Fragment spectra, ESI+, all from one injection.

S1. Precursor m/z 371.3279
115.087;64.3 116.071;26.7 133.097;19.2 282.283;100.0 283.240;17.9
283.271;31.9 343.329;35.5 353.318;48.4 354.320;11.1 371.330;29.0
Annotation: Neutral losses: H2O to 353.318. Best ion formula, uncertain: C21H43N2O3+. This scan alone may not settle the call. tR 376 s.

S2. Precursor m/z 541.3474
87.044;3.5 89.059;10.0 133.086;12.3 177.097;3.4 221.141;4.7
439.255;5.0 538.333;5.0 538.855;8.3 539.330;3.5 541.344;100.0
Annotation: Low-mass fragments fit 133.086 C6H13O3+, 87.044 C4H7O2+. Possible markers: 133.086 (polyethylene glycol unit). tR 376 s.

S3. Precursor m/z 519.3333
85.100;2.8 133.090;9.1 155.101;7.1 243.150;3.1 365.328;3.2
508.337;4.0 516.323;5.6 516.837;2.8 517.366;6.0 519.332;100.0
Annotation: No annotation. tR 377 s.

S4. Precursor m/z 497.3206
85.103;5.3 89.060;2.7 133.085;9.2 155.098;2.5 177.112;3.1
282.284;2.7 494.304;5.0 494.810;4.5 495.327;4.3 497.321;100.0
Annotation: Low-mass fragments fit 89.060 C4H9O2+. Possible markers: 89.060 (polyethylene glycol unit). tR 377 s.

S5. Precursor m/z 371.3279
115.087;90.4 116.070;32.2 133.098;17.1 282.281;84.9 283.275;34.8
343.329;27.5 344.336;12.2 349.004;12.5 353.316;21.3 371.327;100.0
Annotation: Neutral losses: H2O to 353.316. Best ion formula, uncertain: C21H43N2O3+. This scan alone may not settle the call. tR 377 s.

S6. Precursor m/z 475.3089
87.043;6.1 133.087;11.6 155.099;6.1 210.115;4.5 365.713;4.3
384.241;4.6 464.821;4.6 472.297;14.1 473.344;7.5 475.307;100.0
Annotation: Low-mass fragments fit 87.043 C4H7O2+. tR 377 s.

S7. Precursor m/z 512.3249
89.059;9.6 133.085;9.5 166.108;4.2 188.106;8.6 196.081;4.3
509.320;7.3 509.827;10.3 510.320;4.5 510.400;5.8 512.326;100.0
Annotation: Low-mass fragments fit 89.059 C4H9O2+. Possible markers: 89.059 (polyethylene glycol unit). tR 378 s.

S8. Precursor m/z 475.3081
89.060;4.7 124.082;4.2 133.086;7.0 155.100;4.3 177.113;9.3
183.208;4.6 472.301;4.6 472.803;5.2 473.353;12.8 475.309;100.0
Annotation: Low-mass fragments fit 133.086 C6H13O3+, 89.060 C4H9O2+. Possible markers: 133.086 (polyethylene glycol unit), 89.060 (polyethylene glycol unit). tR 379 s.

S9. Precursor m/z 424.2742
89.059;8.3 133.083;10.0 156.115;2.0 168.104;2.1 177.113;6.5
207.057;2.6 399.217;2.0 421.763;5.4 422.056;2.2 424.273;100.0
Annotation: Low-mass fragments fit 89.059 C4H9O2+. Possible markers: 89.059 (polyethylene glycol unit). tR 381 s.

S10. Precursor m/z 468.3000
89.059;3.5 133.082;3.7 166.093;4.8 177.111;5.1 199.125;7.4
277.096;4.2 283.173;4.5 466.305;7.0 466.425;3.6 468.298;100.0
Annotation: Low-mass fragments fit 89.059 C4H9O2+. Possible markers: 89.059 (polyethylene glycol unit). tR 381 s.

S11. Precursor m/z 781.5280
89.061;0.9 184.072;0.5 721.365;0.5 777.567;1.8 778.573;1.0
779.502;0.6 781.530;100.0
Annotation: Best ion formula, uncertain: C38H78NaO14+. This ion alone may not settle the call. tR 383 s.

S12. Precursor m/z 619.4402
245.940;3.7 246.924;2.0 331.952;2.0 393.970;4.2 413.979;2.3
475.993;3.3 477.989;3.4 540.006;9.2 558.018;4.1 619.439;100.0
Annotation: Best ion formula, uncertain: C31H64NaO10+. This ion alone may not settle the call. tR 390 s.

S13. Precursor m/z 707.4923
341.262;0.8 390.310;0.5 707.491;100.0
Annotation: Best ion formula, uncertain: C46H69NaO2P+. This scan alone may not settle the call. tR 391 s.

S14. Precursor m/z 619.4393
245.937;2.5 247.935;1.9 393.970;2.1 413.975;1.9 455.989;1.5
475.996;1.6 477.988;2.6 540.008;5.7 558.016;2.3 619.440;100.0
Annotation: Best ion formula, uncertain: C31H64NaO10+. This ion alone may not settle the call. tR 392 s.

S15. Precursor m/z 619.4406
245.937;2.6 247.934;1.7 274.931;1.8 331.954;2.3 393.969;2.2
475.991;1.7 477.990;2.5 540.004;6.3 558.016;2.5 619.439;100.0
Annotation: Best ion formula, uncertain: C31H64NaO10+. This ion alone may not settle the call. tR 393 s.
